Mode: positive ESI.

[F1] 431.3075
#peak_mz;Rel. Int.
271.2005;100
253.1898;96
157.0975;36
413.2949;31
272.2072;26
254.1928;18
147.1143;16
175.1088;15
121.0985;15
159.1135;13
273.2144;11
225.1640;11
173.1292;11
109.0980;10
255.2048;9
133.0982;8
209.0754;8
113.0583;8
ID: Unassigned. RT 7.2 min.

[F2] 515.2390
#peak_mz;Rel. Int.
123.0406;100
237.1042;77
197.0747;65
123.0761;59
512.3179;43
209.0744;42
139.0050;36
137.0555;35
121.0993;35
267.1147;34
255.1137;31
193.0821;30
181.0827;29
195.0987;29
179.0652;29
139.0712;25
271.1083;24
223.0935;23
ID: Not annotated. RT 7.3 min.

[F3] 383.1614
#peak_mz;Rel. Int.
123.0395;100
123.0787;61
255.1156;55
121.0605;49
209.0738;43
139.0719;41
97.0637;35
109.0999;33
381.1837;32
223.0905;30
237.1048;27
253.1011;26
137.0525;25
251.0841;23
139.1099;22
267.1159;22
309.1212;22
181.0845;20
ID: Not annotated. RT 7.5 min.

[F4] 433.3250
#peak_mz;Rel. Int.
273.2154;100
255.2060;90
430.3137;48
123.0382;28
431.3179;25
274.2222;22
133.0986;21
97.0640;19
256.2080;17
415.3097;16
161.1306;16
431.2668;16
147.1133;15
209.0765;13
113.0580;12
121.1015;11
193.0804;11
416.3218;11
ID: Small ions: 147.1133 C6H15N2O2+, 121.1015 C9H13+. RT 7.5 min.

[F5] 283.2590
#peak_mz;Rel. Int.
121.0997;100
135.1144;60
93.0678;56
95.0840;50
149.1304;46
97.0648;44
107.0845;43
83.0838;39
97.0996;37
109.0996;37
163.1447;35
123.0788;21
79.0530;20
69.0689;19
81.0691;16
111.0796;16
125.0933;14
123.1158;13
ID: Unassigned. RT 7.6 min.

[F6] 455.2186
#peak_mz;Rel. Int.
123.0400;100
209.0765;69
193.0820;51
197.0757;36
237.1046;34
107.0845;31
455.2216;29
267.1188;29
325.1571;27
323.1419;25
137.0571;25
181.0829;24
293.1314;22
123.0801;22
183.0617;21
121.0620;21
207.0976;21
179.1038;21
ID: Unknown. RT 8.0 min.

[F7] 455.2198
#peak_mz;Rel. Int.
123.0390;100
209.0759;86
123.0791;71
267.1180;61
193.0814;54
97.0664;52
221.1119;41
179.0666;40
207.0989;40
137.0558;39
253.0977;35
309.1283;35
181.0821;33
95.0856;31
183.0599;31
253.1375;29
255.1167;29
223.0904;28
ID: Small ions: 95.0856 C7H11+. RT 8.0 min.

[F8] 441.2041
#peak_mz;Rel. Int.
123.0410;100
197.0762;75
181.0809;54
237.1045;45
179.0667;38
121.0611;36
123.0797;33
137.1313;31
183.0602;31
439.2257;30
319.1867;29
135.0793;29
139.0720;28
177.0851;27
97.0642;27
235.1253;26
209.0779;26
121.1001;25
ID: No annotation. RT 8.0 min.

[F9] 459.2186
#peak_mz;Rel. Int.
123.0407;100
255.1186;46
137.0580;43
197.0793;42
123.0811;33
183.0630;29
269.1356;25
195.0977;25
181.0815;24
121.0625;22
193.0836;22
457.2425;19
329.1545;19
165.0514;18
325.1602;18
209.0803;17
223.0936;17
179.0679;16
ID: No confident match or formula. RT 9.4 min.

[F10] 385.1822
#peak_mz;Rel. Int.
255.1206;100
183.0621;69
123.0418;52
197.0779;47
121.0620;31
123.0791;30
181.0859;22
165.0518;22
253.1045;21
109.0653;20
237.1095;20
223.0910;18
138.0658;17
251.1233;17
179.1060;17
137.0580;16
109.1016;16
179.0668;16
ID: Small ions: 138.0658 C6H8N3O+, 109.1016 C8H13+, 109.0653 C7H9O+. RT 9.5 min.

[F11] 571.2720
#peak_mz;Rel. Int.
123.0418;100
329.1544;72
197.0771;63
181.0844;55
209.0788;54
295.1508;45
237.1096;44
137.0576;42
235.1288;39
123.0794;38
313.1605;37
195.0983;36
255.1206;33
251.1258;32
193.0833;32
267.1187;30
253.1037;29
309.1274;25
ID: Unassigned. RT 9.5 min.

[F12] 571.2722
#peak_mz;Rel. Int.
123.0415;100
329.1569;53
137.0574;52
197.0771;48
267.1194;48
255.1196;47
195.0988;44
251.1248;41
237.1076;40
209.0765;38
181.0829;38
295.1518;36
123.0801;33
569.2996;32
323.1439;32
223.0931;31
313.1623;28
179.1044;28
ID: Unknown. RT 9.6 min.

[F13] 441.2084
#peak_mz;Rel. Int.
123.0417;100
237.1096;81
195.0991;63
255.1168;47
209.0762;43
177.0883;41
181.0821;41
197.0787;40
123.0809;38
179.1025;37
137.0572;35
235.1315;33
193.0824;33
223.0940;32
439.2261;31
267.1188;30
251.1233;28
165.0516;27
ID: Best ion formula, uncertain: C20H34NaO9+. This scan alone may not settle the call. RT 9.7 min.
Fragment ions: m/z 177.0883 C9H14NaO2+ | m/z 223.0940 C10H16NaO4+ | m/z 235.1315 C12H20NaO3+

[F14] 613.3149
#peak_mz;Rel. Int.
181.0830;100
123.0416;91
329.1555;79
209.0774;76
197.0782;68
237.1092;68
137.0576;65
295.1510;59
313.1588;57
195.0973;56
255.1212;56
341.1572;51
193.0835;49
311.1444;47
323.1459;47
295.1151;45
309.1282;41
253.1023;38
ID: Unassigned. RT 9.8 min.

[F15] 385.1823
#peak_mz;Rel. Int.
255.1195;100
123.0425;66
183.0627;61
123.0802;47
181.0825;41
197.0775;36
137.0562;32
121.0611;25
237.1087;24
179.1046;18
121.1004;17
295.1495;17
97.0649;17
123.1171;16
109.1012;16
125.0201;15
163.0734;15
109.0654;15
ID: Small ions: 123.1171 C9H15+, 109.1012 C8H13+, 109.0654 C7H9O+. RT 10.0 min.

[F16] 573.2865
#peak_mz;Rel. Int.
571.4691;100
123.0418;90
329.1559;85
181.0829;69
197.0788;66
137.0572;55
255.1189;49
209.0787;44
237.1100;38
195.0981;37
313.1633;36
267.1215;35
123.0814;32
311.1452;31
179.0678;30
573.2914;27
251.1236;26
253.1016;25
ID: No annotation. RT 10.0 min.

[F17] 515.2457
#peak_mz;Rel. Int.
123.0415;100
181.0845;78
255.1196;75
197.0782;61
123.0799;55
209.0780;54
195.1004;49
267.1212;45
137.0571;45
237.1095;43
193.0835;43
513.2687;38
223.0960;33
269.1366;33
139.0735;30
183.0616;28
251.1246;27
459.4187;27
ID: Best ion formula, uncertain: C21H35N6O9+. This spectrum alone may not be enough to confirm it. RT 10.1 min.
Fragment ions: m/z 183.0616 C4H11N2O6+ | m/z 267.1212 C10H15N6O3+

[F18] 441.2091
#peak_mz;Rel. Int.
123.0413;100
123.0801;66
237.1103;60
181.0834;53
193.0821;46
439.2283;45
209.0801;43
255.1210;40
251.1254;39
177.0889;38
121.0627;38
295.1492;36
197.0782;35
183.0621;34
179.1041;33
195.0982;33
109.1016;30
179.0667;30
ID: Ion C20H34NaO9+, likely [M+Na]+ of C20H34O9; structure open. This scan alone may not settle the call. RT 10.2 min.
Fragment ions: m/z 109.1016 C8H13+ | m/z 121.0627 C6H10NaO+ | m/z 177.0889 C9H14NaO2+ | m/z 179.1041 C9H16NaO2+ | m/z 251.1254 C12H20NaO4+ loss of C8H14O5

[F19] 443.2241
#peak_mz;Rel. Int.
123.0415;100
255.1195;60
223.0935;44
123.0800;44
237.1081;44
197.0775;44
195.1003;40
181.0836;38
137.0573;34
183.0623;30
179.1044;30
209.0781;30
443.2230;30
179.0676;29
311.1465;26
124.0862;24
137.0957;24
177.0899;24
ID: Ion C20H36NaO9+, likely [M+Na]+ of C20H36O9; structure open. RT 10.2 min.
Fragment ions: m/z 137.0957 C9H13O+ | m/z 177.0899 C9H14NaO2+ | m/z 179.0676 C8H12NaO3+ | m/z 179.1044 C9H16NaO2+ | m/z 183.0623 C7H12NaO4+ | m/z 223.0935 C10H16NaO4+ | m/z 311.1465 C14H24NaO6+ loss of C6H12O3

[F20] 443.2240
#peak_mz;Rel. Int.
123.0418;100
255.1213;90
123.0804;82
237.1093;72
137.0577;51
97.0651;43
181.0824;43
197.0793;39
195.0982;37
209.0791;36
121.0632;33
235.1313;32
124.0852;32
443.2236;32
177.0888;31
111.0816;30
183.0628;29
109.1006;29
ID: Ion C20H36NaO9+, likely [M+Na]+ of C20H36O9; structure open. RT 10.3 min.
Fragment ions: m/z 97.0651 C6H9O+ | m/z 109.1006 C8H13+ | m/z 111.0816 C7H11O+ | m/z 121.0632 C6H10NaO+ | m/z 177.0888 C9H14NaO2+ | m/z 183.0628 C7H12NaO4+ | m/z 235.1313 C12H20NaO3+ | m/z 443.2236 C20H36NaO9+ precursor

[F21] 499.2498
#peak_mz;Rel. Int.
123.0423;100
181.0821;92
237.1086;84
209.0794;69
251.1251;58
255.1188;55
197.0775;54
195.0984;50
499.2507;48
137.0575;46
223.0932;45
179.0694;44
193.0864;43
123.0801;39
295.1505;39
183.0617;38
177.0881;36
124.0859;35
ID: No annotation. RT 10.3 min.

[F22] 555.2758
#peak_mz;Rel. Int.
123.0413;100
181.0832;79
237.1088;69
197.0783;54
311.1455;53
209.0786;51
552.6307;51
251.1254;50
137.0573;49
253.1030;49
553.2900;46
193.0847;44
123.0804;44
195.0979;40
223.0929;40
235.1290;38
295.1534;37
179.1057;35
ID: No annotation. RT 10.3 min.

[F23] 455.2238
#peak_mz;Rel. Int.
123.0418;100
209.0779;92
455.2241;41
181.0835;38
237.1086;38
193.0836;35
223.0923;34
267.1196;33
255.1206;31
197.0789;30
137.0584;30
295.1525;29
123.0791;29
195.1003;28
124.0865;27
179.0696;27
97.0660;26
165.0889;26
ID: Ion C21H36NaO9+, likely [M+Na]+ of C21H36O9; structure open. This scan alone may not settle the call. RT 10.4 min.
Fragment ions: m/z 97.0660 C6H9O+ | m/z 165.0889 C8H14NaO2+ | m/z 193.0836 C9H14NaO3+ | m/z 267.1196 C12H20NaO5+ loss of C9H16O4 | m/z 295.1525 C14H24NaO5+ loss of C7H12O4 | m/z 455.2241 C21H36NaO9+ precursor

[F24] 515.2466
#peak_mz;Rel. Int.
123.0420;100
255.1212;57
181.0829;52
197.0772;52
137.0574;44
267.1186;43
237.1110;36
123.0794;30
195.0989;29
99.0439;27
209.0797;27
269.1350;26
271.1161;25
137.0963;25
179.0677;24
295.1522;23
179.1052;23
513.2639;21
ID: Best ion formula, uncertain: C21H35N6O9+. This spectrum alone may not be enough to confirm it. RT 10.4 min.
Fragment ions: m/z 99.0439 C5H7O2+ | m/z 137.0963 C9H13O+ | m/z 179.1052 C7H11N6+ | m/z 271.1161 C9H15N6O4+

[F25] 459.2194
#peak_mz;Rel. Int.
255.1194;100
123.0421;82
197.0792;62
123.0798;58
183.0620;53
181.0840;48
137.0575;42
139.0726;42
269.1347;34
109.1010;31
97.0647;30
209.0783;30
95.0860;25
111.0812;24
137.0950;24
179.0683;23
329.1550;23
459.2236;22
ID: Small ions: 111.0812 C7H11O+, 109.1010 C8H13+, 95.0860 C7H11+. RT 10.4 min.

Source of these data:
Species: Homo sapiens
Acquired on: maXis
Sample metadata: method: C18 RP-UHPLC, positive ESI, Bruker maXis Impact HD; material: feces (swab extract); extract: 90% ethanol, resuspended in 50% methanol
Project: feeding study
